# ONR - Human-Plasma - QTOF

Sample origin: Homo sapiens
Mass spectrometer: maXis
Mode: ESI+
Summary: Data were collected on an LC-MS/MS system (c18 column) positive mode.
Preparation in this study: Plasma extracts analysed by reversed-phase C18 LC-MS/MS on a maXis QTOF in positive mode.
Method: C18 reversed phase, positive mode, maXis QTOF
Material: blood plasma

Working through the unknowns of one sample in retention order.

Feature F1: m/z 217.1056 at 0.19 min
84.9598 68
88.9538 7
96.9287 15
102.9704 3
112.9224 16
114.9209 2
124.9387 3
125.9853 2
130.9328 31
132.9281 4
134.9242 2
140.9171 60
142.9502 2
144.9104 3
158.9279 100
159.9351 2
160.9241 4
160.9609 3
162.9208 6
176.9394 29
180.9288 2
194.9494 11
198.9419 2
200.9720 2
Reads as inorganic or metal-containing ion.

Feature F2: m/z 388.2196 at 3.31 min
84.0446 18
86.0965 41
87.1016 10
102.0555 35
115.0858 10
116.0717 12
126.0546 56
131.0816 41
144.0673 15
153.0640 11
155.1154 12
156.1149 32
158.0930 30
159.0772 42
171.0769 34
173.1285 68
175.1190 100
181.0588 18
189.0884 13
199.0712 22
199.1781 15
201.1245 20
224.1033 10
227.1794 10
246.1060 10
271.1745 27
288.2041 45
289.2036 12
Low-mass fragments fit 173.1285 C8H17N2O2+, 171.0769 C7H11N2O3+, 158.0930 C6H12N3O2+, 131.0816 C5H11N2O2+, 126.0546 C6H8NO2+, 102.0555 C4H8NO2+, 86.0965 C5H12N+, 84.0446 C4H6NO+.

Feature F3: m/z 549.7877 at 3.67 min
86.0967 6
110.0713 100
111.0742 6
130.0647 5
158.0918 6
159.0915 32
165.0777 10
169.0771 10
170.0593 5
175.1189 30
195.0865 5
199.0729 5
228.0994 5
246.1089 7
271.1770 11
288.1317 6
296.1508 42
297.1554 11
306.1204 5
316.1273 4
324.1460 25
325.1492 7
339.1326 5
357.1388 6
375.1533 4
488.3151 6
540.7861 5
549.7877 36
Low-mass fragments fit 159.0915 C10H11N2+, 130.0647 C9H8N+, 110.0713 C5H8N3+, 86.0967 C5H12N+.

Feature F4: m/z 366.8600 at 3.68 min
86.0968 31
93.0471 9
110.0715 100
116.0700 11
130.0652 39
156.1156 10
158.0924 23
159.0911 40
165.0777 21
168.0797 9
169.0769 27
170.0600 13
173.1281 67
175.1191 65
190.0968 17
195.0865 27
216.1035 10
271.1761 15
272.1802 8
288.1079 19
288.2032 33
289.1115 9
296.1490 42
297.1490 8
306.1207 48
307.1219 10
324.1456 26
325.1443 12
Low-mass fragments fit 158.0924 C6H12N3O2+, 130.0652 C9H8N+, 110.0715 C5H8N3+, 86.0968 C5H12N+.

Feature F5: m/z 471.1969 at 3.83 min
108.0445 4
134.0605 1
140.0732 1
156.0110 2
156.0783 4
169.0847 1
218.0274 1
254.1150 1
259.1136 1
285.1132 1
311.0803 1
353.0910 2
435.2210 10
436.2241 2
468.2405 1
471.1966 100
Neutral losses: HCl to 435.2210. Low-mass fragments fit 108.0445 C6H6NO+.

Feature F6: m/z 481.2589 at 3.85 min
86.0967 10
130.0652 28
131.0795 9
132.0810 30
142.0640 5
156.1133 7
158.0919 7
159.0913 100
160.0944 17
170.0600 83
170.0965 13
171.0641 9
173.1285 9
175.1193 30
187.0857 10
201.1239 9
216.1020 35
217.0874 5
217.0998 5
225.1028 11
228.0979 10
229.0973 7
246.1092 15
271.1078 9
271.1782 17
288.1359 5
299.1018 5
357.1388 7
Low-mass fragments fit 173.1285 C8H17N2O2+, 170.0965 C12H12N+, 159.0913 C10H11N2+, 156.1133 C7H14N3O+, 132.0810 C9H10N+, 130.0652 C9H8N+, 86.0967 C5H12N+. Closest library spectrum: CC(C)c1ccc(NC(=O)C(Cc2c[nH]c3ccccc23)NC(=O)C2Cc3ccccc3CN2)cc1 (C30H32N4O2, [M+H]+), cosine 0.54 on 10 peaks; too weak to name it.

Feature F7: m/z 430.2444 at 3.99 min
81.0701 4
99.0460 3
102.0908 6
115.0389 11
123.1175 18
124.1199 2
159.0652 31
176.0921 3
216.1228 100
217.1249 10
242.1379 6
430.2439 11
[M+H]+ of C21H35NO8, probably COC(=O)CCC(=O)OCCN1C(C)(C)CC(OC(=O)CCC(=O)OC)CC1(C)C. Likely class: Carboxylic acids and derivatives.
Chance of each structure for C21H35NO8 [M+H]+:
- COC(=O)CCC(=O)OCCN1C(C)(C)CC(OC(=O)CCC(=O)OC)CC1(C)C: 0.78
- none of these: 0.22
Peak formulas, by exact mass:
- 430.2439 precursor
- 242.1379 C12H20NO4+
- 216.1228 C10H18NO4+
- 159.0652 C7H11O4+ (piece *CCOC(=O)CCC(=O)OC)
- 123.1175 C9H15+
- 115.0389 C5H7O3+ (piece *C(=O)CCC(=O)OC)
- 102.0908 C5H12NO+
- 81.0701 C6H9+

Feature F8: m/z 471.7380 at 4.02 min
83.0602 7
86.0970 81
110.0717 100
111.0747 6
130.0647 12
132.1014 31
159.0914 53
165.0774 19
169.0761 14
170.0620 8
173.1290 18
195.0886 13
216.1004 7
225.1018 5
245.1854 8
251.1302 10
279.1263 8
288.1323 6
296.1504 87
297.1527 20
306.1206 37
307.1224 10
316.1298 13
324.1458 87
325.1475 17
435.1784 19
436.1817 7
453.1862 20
Low-mass fragments fit 173.1290 C8H17N2O2+, 159.0914 C10H11N2+, 130.0647 C9H8N+, 110.0717 C5H8N3+, 86.0970 C5H12N+, 83.0602 C4H7N2+.

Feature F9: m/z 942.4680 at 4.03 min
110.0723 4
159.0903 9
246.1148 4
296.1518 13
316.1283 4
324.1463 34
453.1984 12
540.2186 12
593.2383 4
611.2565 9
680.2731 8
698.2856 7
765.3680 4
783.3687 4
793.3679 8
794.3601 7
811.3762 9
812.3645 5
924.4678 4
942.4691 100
Likely CC(C)CC(NC(=O)C(CC(C)C)NC(=O)C(CO)NC(=O)C(C)NC(=O)C(CO)NC(=O)C(CCC(=O)O)NC(=O)C(Cc1c[nH]c2ccccc12)NC(=O)C(N)Cc1cnc[nH]1)C(=O)O or a close isomer (C43H63N11O13, [M+H]+).
Chance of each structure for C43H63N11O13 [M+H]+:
- CC(C)CC(NC(=O)C(CC(C)C)NC(=O)C(CO)NC(=O)C(C)NC(=O)C(CO)NC(=O)C(CCC(=O)O)NC(=O)C(Cc1c[nH]c2ccccc12)NC(=O)C(N)Cc1cnc[nH]1)C(=O)O: 0.72
- none of these: 0.28
Peak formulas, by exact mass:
- 942.4691 precursor
- 698.2856 C26H40N11O12+
- 680.2731 C26H38N11O11+
- 593.2383 C31H35N3O9+•
- 540.2186 C24H34N3O11+
- 324.1463 C17H18N5O2+
- 316.1283 C14H16N6O3+•
- 110.0723 C5H8N3+

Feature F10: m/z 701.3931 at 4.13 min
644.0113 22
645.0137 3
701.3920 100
Best ion formula, uncertain: C30H62NaO16+. This ion alone may not settle the call.

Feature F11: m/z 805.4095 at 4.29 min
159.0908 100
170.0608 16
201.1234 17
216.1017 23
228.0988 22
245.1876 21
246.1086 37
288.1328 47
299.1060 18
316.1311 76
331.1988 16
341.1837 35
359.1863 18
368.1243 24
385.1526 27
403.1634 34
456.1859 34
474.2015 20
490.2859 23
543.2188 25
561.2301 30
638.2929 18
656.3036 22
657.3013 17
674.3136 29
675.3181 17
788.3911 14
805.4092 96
[M+H]+ of C37H56N8O12; a weak lead is CC(C)CC(NC(=O)C(C)NC(=O)C(CO)NC(=O)C(CC(C)C)NC(=O)C(Cc1c[nH]c2ccccc12)NC(=O)C(CCC(=O)O)NC(=O)C(N)CO)C(=O)O or something close to it.
Peak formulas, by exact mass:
- 805.4092 precursor
- 674.3136 C31H44N7O10+
- 656.3036 C31H42N7O9+
- 638.2929 C30H44N3O12+
- 561.2301 C25H33N6O9+
- 474.2015 C24H30N2O8+•
- 456.1859 C21H30NO10+
- 403.1634 C20H19N8O2+
- 385.1526 C20H17N8O+
- 368.1243 C19H18N3O5+
- 341.1837 C16H21N8O+
- 316.1311 C17H14N7+
- 246.1086 C9H16N3O5+
- 216.1017 C13H14NO2+
- 201.1234 C9H17N2O3+
- 170.0608 C11H8NO+
- 159.0908 C10H11N2+

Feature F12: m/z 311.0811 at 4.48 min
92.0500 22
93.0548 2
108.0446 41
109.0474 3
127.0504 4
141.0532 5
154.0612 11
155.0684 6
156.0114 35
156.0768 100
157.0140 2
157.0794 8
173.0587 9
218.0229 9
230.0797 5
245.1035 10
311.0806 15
[M+H]+ of C12H14N4O4S, probably Sulfadimethoxine, COc1cc(NS(=O)(=O)c2ccc(N)cc2)nc(OC)n1.
Chance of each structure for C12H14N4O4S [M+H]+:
- Sulfadimethoxine, COc1cc(NS(=O)(=O)c2ccc(N)cc2)nc(OC)n1: 0.79
- sulphamoprine, COc1cc(OC)nc(NS(=O)(=O)c2ccc(N)cc2)n1: 0.09
- Sulfadoxine, COc1ncnc(NS(=O)(=O)c2ccc(N)cc2)c1OC: 0.05
- none of these: 0.07
Peak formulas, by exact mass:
- 311.0806 precursor
- 245.1035 C12H13N4O2+
- 218.0229 C6H8N3O4S+ (piece *S(=O)(=O)Nc1cc(OC)nc(OC)n1)
- 156.0768 C6H10N3O2+ (piece *Nc1cc(OC)nc(OC)n1)
- 156.0114 C6H6NO2S+ (piece *S(=O)(=O)c1ccc(N)cc1)
- 154.0612 C6H8N3O2+ (piece *Nc1cc(OC)nc(OC)n1)
- 127.0504 C5H7N2O2+
- 108.0446 C6H6NO+
- 92.0500 C6H6N+ (piece *c1ccc(N)cc1)

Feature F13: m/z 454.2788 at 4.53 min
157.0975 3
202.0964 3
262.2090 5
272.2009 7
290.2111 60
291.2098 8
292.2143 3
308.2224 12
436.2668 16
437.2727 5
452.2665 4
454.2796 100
C24H40NO7+; most likely C24H39NO7 as [M+H]+. No structure assigned.
Peak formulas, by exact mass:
- 454.2796 precursor
- 308.2224 C18H30NO3+
- 290.2111 C18H28NO2+
- 272.2009 C18H26NO+

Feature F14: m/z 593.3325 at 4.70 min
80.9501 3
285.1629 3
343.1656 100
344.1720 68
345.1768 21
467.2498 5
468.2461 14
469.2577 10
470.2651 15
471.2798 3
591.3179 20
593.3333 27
C33H45N4O6+; most likely C33H44N4O6 as [M+H]+. No structure assigned.

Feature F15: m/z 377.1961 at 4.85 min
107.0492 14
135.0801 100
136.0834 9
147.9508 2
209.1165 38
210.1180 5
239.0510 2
[M+H]+ of C21H28O6, probably Bisphenol A bis(2,3-dihydroxypropyl) ether, CC(C)(c1ccc(OCC(O)CO)cc1)c1ccc(OCC(O)CO)cc1.
Chance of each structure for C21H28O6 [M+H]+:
- Bisphenol A bis(2,3-dihydroxypropyl) ether, CC(C)(c1ccc(OCC(O)CO)cc1)c1ccc(OCC(O)CO)cc1: 0.85
- none of these: 0.15
Peak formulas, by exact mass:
- 209.1165 C12H17O3+ (piece *C(C)(C)c1ccc(OCC(O)CO)cc1)
- 135.0801 C9H11O+
- 107.0492 C7H7O+

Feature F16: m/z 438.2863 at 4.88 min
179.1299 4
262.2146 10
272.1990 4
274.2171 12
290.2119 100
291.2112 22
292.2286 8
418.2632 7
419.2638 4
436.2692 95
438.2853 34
Formula candidates: C24H40NO6+ 0.13.

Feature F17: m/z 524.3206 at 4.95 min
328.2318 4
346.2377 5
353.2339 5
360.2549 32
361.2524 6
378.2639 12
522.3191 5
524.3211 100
Best ion formula, uncertain: C28H46NO8+.

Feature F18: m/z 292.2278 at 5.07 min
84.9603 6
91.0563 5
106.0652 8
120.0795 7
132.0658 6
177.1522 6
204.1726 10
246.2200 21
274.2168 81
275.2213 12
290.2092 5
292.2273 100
C18H30NO2+; most likely C18H29NO2 as [M+H]+. No structure assigned. This scan alone may not settle the call.
Peak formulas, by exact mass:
- 292.2273 precursor
- 274.2168 C18H28NO+
- 106.0652 C7H8N+

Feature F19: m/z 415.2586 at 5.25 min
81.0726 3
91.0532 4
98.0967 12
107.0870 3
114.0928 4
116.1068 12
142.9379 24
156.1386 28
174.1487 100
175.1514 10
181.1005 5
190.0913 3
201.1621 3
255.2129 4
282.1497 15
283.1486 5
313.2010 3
Low-mass fragments fit 174.1487 C9H20NO2+, 156.1386 C9H18NO+, 116.1068 C6H14NO+, 98.0967 C6H12N+. Formula candidates: C24H35N2O4+ 0.21.
